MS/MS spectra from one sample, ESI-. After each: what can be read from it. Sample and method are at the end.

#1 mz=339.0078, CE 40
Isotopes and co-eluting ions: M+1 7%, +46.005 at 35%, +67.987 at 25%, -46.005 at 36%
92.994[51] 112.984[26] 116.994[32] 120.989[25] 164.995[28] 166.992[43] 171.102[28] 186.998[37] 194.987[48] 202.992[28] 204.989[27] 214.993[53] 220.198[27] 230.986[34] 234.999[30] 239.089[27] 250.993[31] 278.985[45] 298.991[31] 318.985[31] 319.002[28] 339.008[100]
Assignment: Losses from the precursor: HF to 319.002, C2H4O2 to 278.985. RT 6.0 min.

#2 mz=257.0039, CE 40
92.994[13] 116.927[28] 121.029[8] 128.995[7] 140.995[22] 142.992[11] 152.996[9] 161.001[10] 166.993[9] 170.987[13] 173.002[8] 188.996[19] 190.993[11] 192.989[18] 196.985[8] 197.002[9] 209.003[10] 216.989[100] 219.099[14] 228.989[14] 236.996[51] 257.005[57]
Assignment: Losses from the precursor: HF to 236.996. The spectrum may be mixed. RT 6.0 min.

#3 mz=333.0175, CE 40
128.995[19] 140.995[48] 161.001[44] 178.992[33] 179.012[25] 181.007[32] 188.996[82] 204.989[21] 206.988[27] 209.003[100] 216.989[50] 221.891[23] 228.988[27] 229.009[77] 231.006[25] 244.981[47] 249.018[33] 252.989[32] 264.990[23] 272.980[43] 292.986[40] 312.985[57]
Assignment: Probably not a sample metabolite as such: cobalt adduct ion, CoC7H18N2O7S-. The spectrum may be mixed. RT 6.0 min.

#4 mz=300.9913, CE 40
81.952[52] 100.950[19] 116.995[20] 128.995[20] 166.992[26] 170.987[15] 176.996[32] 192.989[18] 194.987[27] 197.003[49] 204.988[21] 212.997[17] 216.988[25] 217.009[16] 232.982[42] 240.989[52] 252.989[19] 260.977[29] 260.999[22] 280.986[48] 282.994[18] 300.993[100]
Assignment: Losses from the precursor: HF to 280.986, CH4S to 252.989. The spectrum may be mixed. RT 6.0 min.

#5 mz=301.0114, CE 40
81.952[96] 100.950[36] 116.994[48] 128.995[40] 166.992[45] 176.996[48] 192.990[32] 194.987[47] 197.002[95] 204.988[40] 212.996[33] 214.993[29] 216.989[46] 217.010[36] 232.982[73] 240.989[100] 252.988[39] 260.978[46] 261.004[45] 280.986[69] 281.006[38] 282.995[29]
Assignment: Losses from the precursor: HF to 281.006, C2H4O2 to 240.989. The spectrum may be mixed. RT 6.0 min.

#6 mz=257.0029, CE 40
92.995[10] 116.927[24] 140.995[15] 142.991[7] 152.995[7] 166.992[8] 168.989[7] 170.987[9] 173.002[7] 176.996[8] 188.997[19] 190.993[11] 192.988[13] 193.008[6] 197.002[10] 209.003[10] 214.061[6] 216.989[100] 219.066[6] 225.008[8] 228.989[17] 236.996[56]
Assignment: Losses from the precursor: HF to 236.996. The spectrum may be mixed. RT 6.0 min.

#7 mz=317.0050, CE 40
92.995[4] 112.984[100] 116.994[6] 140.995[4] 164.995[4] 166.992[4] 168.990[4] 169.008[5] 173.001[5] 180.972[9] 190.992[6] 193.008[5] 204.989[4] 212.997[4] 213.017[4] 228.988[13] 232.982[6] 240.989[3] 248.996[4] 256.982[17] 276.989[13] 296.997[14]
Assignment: Ranked ion formulas (unconfirmed): C11H4F3N2O6- (score 0.65, explains 94%). The spectrum may be mixed. RT 6.0 min.

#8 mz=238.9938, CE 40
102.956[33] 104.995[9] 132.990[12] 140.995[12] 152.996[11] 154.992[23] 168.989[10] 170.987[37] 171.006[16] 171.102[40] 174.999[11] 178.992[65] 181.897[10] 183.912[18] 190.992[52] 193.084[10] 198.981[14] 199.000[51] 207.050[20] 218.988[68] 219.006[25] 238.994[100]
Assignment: Losses from the precursor: HF to 218.988. The spectrum may be mixed. RT 6.0 min.

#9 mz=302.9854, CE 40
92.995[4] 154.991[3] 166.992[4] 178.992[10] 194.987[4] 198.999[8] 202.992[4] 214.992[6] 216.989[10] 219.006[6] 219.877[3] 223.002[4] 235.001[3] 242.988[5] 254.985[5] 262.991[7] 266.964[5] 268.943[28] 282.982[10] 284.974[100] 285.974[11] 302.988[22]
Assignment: Likely inorganic or metal-containing ion. A better scan would help confirm this. The spectrum may be mixed. RT 6.0 min.

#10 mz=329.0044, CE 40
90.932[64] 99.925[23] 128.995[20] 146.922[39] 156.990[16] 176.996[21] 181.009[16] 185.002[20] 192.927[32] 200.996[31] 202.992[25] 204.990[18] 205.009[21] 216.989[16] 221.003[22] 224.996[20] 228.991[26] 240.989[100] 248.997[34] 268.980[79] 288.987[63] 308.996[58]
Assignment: Losses from the precursor: HF to 308.996, C2H4O2 to 268.980. The spectrum may be mixed. RT 6.0 min.

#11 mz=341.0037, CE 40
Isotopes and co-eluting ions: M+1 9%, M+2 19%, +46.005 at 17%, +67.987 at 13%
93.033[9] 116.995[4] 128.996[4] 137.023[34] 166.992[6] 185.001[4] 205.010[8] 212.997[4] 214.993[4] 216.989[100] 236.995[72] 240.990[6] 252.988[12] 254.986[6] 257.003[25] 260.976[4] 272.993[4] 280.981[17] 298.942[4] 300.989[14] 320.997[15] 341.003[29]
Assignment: Losses from the precursor: HF to 320.997, C2H4O2 to 280.981. RT 6.0 min.

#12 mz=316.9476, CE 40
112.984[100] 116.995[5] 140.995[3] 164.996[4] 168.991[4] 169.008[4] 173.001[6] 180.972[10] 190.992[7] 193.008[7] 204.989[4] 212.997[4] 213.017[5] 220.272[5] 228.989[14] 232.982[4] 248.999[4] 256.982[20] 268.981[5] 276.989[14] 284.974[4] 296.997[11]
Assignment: Probably not a sample metabolite as such: salt cluster ion, C5HO6F6Na2-. The spectrum may be mixed. RT 6.0 min.

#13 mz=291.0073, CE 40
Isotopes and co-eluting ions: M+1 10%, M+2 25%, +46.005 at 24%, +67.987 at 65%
92.995[19] 100.932[11] 115.919[51] 116.994[28] 130.943[35] 154.992[12] 166.992[68] 182.987[9] 186.998[100] 194.987[8] 202.992[34] 204.989[48] 207.004[79][C6H4F4NaO2- (CH2F2O2 lost)] 211.000[8] 223.000[23] 227.013[10][C5H5F6O3- (C2HNaO lost)] 230.986[33][C5H2F6NaO2- (C2H4O2 lost)] 242.983[10] 250.993[48] 270.981[39] 271.009[20] 291.010[50]
Assignment: Best ion formula, uncertain: C7H6F6NaO4-. Another ion of the same compound would help confirm this. RT 6.0 min.

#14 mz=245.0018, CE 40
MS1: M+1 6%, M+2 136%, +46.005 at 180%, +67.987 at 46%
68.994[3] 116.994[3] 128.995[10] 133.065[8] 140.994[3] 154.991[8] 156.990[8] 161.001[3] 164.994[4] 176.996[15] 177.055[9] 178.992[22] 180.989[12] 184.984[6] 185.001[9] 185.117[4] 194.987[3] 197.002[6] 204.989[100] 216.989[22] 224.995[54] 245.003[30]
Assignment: Best ion formula, uncertain: C8H3F6O2-. Another ion of the same compound would help confirm this. RT 6.0 min.

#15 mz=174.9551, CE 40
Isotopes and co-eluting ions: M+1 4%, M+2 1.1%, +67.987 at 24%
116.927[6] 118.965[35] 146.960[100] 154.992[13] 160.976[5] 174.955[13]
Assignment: Likely inorganic or metal-containing ion. RT 6.0 min.

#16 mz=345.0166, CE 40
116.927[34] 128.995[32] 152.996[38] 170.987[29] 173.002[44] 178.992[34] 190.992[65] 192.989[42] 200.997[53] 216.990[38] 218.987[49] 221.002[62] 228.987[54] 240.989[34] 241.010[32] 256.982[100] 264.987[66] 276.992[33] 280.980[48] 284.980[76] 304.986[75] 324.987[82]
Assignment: Ranked ion formulas (unconfirmed): C8H14N2O9PS- (score 0.22, explains 96%). The spectrum may be mixed. RT 6.0 min.

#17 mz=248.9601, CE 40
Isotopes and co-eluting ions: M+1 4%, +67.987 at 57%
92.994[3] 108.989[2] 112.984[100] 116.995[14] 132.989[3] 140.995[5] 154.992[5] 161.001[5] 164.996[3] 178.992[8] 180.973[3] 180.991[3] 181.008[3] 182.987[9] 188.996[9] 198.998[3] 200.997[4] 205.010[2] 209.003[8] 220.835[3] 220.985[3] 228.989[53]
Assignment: Probably not a sample metabolite as such: salt cluster ion, C4O4F6Na-. A better scan would help confirm this. RT 6.0 min.

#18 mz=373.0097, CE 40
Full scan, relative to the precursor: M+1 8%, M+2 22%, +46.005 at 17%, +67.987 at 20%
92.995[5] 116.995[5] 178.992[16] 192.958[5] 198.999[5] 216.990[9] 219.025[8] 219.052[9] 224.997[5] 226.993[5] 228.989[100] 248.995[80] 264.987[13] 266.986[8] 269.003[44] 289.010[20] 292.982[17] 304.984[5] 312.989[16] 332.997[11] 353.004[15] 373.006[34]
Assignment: Losses from the precursor: HF to 353.004, C2H4O2 to 312.989. RT 6.0 min.

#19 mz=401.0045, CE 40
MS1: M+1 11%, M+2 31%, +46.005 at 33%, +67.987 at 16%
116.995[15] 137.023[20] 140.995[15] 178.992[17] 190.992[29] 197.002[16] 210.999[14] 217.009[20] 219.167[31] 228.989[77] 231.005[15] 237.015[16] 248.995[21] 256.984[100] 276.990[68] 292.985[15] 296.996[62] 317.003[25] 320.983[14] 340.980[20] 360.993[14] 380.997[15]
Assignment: Losses from the precursor: HF to 380.997, C2H4O2 to 340.980. RT 6.0 min.

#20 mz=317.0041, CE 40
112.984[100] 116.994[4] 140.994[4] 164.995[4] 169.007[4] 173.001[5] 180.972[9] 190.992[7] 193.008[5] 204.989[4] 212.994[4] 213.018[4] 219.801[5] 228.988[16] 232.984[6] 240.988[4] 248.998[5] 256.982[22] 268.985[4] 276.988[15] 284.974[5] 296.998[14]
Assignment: Not annotated. The spectrum may be mixed. RT 6.0 min.

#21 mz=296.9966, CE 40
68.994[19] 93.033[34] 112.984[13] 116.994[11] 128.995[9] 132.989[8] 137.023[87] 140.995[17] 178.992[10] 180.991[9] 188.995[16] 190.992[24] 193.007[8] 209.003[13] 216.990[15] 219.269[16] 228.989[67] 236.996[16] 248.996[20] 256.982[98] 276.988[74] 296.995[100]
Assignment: Composition C8H4F3N2O7-; not identified further. Another ion of the same compound would help confirm this. The spectrum may be mixed. RT 6.1 min.

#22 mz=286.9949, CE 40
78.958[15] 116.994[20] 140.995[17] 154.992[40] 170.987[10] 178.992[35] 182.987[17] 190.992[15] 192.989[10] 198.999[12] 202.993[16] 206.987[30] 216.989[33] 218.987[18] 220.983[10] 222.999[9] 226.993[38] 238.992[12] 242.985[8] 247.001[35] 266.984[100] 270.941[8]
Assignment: Ranked ion formulas (unconfirmed): C12H6ClF2O4- (score 0.16, explains 86%). The spectrum may be mixed. RT 6.1 min.

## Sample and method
Organism or sample type: Edwardsiella tarda
Acquired on: Agilent 6470A
Preparation in this study: Cells grown in M9 with or without Arg for 5 h, quenched in cold methanol, extracted with methanol, dried, redissolved in 80% methanol; Vanquish UHPLC with C18 column, Orbitrap MS, Compound Discoverer.
Run details: treatment: exogenous L-arginine; material: Bacterial cells; strain: ATCC 15947; time: 5 h; medium: M9 minimal medium
Project: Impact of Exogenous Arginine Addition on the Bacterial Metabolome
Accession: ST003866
